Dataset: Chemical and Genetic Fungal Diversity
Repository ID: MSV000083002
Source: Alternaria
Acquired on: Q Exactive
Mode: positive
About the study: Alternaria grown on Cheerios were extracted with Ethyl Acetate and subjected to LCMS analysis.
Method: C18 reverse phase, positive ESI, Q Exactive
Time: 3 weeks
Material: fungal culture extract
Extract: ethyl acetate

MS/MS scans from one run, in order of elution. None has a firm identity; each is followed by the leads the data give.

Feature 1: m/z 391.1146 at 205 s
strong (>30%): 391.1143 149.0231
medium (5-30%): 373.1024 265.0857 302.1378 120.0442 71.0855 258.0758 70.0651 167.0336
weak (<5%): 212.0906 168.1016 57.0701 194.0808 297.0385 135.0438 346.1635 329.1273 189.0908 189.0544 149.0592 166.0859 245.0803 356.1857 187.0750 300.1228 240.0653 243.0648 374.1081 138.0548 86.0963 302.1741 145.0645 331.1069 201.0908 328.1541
Fragments with one fitting formula: 168.1016 C9H14NO2+, 166.0859 C9H12NO2+, 71.0855 C5H11+, 70.0651 C4H8N+, 57.0701 C4H9+.

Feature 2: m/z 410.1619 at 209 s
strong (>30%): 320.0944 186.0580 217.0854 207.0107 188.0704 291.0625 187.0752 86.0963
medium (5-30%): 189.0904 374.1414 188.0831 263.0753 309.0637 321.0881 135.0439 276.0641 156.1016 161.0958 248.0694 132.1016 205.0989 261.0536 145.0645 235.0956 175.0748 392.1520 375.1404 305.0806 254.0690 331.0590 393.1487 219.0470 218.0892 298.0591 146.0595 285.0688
Neutral losses: H2O to 392.1520, 2 H2O to 374.1414. Fragments with one fitting formula: 156.1016 C8H14NO2+, 132.1016 C6H14NO2+, 86.0963 C5H12N+.

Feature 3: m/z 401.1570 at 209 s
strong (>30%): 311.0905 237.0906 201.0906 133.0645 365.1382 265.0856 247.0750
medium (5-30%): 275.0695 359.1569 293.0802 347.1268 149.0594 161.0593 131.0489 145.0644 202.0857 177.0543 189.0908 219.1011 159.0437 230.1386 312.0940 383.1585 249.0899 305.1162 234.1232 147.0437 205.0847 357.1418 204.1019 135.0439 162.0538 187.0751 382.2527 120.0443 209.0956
Tentative composition C20H26NaO7+. A better scan would help confirm this.

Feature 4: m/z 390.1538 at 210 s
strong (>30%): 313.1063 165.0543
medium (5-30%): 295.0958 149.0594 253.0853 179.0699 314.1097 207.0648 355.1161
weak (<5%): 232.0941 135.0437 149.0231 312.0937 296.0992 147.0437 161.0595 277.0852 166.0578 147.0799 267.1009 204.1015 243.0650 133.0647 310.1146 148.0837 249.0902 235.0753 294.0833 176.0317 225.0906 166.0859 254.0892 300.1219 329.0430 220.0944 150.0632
Likely formula C20H20O7 ([M+NH4]+, ion C20H24NO7+). Confidence 0.78.
Peak assignments: 149.0594 = C9H9O2+; 165.0543 = C9H9O3+; 179.0699 = C10H11O3+; 207.0648 = C11H11O4+; 253.0853 = C16H13O3+; 295.0958 = C18H15O4+ (C2H9NO3 lost); 313.1063 = C18H17O5+ (C2H7NO2 lost); 355.1161 = C20H19O6+ (H2O + NH3 lost)

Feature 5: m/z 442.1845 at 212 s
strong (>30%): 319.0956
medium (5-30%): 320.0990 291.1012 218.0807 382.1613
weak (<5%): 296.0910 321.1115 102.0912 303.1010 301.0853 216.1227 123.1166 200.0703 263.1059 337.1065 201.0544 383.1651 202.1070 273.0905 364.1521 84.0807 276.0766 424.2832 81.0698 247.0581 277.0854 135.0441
Tentative composition C24H28NO7+. Much of the strong signal is not assigned to this ion.

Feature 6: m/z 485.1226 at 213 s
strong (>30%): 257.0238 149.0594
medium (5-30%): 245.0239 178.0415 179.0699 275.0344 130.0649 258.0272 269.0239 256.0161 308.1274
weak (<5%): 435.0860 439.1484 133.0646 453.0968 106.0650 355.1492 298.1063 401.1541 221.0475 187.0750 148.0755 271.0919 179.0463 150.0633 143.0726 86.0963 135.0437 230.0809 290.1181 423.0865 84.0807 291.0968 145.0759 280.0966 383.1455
Tentative composition C28H21O8+. This ion alone may not settle the call. Confidence 0.59.
Peak assignments: 133.0646 = C9H9O+; 149.0594 = C9H9O2+; 179.0699 = C10H11O3+; 435.0860 = C27H15O6+ (CH6O2 lost); 453.0968 = C27H17O7+ (CH4O lost)

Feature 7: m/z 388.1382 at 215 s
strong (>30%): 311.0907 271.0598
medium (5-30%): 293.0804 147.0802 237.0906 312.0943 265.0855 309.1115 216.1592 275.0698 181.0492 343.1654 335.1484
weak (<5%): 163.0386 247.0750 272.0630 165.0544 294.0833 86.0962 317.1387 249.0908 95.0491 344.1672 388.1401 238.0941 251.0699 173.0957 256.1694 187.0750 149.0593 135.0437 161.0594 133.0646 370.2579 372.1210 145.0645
Tentative composition C20H22NO7+. Confidence 0.83.
Peak assignments: 147.0802 = C10H11O+; 163.0386 = C9H7O3+; 165.0544 = C9H9O3+; 181.0492 = C9H9O4+; 237.0906 = C16H13O2+; 247.0750 = C17H11O2+; 265.0855 = C17H13O3+; 271.0598 = C15H11O5+; 275.0698 = C18H11O3+; 293.0804 = C18H13O4+ (C2H9NO3 lost); 309.1115 = C19H17O4+ (CH5NO3 lost); 311.0907 = C18H15O5+ (C2H7NO2 lost); 388.1401 = C20H22NO7+ (precursor)

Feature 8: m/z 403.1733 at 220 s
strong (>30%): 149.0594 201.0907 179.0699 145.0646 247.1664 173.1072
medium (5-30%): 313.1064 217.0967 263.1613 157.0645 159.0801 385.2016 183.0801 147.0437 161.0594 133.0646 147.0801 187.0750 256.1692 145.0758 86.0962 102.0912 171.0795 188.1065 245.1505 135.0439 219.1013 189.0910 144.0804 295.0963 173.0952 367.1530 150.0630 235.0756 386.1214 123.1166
Fragments with one fitting formula: 173.1072 C11H13N2+, 145.0758 C9H9N2+, 144.0804 C10H10N+, 123.1166 C9H15+, 102.0912 C5H12NO+, 86.0962 C5H12N+.

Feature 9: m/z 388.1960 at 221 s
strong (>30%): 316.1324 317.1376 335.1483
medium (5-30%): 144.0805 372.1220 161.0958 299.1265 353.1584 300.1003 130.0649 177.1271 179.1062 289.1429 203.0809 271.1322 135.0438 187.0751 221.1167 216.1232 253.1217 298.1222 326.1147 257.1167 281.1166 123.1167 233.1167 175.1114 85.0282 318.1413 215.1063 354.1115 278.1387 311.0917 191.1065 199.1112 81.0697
Tentative composition C18H30NO8+. Confidence 0.59.
Peak assignments: 81.0697 = C6H9+; 85.0282 = C4H5O2+; 123.1167 = C9H15+; 135.0438 = C8H7O2+; 161.0958 = C11H13O+; 175.1114 = C12H15O+; 177.1271 = C12H17O+; 179.1062 = C11H15O2+; 187.0751 = C12H11O2+; 191.1065 = C12H15O2+; 199.1112 = C14H15O+; 216.1232 = C10H18NO4+; 221.1167 = C13H17O3+; 253.1217 = C17H17O2+; 257.1167 = C16H17O3+; 271.1322 = C17H19O3+; 278.1387 = C15H20NO4+; 289.1429 = C17H21O4+ (CH9NO4 lost); 299.1265 = C18H19O4+ (H11NO4 lost); 317.1376 = C18H21O5+ (H9NO3 lost); 335.1483 = C18H23O6+ (2 H2O + NH3 lost); 353.1584 = C18H25O7+ (H2O + NH3 lost)

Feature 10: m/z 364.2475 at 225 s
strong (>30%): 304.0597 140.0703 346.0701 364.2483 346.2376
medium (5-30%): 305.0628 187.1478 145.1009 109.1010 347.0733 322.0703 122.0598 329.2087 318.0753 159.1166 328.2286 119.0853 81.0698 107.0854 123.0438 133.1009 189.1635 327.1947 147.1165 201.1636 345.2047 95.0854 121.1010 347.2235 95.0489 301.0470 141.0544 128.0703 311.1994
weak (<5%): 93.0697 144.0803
The ion is C21H34NO4+.

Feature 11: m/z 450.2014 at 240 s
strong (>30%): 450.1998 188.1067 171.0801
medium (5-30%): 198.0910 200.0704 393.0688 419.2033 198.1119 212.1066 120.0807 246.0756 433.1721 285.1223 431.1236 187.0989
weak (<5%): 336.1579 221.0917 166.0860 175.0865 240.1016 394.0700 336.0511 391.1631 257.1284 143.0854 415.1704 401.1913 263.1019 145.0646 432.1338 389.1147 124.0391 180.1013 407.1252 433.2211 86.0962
Likely formula C25H27N3O5 ([M+H]+, ion C25H28N3O5+). Confidence 0.83.
Peak assignments: 86.0962 = C5H12N+; 120.0807 = C8H10N+; 124.0391 = C6H6NO2+; 143.0854 = C11H11+; 145.0646 = C10H9O+; 166.0860 = C9H12NO2+; 171.0801 = C12H11O+; 175.0865 = C10H11N2O+; 180.1013 = C10H14NO2+; 188.1067 = C12H14NO+; 198.0910 = C13H12NO+; 198.1119 = C10H16NO3+; 200.0704 = C12H10NO2+; 212.1066 = C14H14NO+; 221.0917 = C11H13N2O3+; 240.1016 = C15H14NO2+; 246.0756 = C13H12NO4+; 257.1284 = C15H17N2O2+; 263.1019 = C13H15N2O4+; 285.1223 = C16H17N2O3+; 336.1579 = C21H22NO3+; 450.1998 = C25H28N3O5+ (precursor)

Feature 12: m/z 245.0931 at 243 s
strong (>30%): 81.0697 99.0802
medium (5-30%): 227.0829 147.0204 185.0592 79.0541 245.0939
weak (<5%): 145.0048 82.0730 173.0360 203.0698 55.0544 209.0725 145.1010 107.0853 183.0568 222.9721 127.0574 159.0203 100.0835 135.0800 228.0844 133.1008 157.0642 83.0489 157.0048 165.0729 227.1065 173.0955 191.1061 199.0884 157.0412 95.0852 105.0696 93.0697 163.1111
Neutral losses: H2O to 227.0829. Candidate ion formulas, none certain: C11H18O4P+ (score 0.76, explains 80%); C16H14NaO+ (score 0.14, explains 74%). If right, neutral C11H17O4P, [M+H]+. If C11H18O4P+: main product ions: 227.0829 C11H16O3P+, 147.0204 C5H8O3P+, 99.0802 C6H11O+, 81.0697 C6H9+, 79.0541 C6H7+.

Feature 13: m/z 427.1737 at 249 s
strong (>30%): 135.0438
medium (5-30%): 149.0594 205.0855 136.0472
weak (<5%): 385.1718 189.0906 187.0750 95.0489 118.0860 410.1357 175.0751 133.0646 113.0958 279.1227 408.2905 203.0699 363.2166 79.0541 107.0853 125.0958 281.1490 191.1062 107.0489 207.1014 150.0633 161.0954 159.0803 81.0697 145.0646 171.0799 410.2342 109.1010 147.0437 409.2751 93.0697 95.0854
Tentative composition C24H27O7+. Confidence 0.66.
Peak assignments: 135.0438 = C8H7O2+; 149.0594 = C9H9O2+; 187.0750 = C12H11O2+; 189.0906 = C12H13O2+; 205.0855 = C12H13O3+

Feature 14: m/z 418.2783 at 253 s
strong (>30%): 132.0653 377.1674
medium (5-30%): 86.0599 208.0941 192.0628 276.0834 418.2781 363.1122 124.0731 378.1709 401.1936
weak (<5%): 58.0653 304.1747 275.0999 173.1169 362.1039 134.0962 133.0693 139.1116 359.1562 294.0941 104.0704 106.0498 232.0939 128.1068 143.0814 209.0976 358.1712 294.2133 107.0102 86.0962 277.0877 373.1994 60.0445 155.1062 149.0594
Likely formula C21H39NO7 ([M+H]+, ion C21H40NO7+). A better scan would help confirm this. Confidence 0.82.
Peak assignments: 58.0653 = C3H8N+; 86.0599 = C4H8NO+; 132.0653 = C5H10NO3+; 304.1747 = C14H26NO6+; 418.2781 = C21H40NO7+ (precursor)

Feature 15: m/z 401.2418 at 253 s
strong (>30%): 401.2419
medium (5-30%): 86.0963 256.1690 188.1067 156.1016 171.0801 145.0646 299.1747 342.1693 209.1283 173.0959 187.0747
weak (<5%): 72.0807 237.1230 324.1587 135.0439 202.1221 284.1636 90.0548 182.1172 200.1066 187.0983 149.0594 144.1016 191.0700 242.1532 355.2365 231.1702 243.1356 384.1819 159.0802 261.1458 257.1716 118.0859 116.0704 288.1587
Neutral losses: CH2O2 to 355.2365, C3H9N to 342.1693. Candidate ion formulas, none certain: C23H33N2O4+ (score 0.77, explains 100%). If right, neutral C23H32N2O4, [M+H]+. If C23H33N2O4+: main product ions: 355.2365 C22H31N2O2+, 342.1693 C20H24NO4+, 324.1587 C20H22NO3+, 299.1747 C18H23N2O2+, 288.1587 C17H22NO3+, 284.1636 C18H22NO2+, 256.1690 C17H22NO+, 242.1532 C16H20NO+, 237.1230 C12H17N2O3+, 231.1702 C11H23N2O3+, 209.1283 C11H17N2O2+, 202.1221 C13H16NO+, 200.1066 C13H14NO+, 191.0700 C11H11O3+, 188.1067 C12H14NO+, 187.0747 C12H11O2+, 182.1172 C10H16NO2+, 173.0959 C12H13O+, 171.0801 C12H11O+, 159.0802 C11H11O+, 156.1016 C8H14NO2+, 149.0594 C9H9O2+, 145.0646 C10H9O+, 144.1016 C7H14NO2+, 135.0439 C8H7O2+, 118.0859 C5H12NO2+, 116.0704 C5H10NO2+, 90.0548 C3H8NO2+, 86.0963 C5H12N+, 72.0807 C4H10N+.
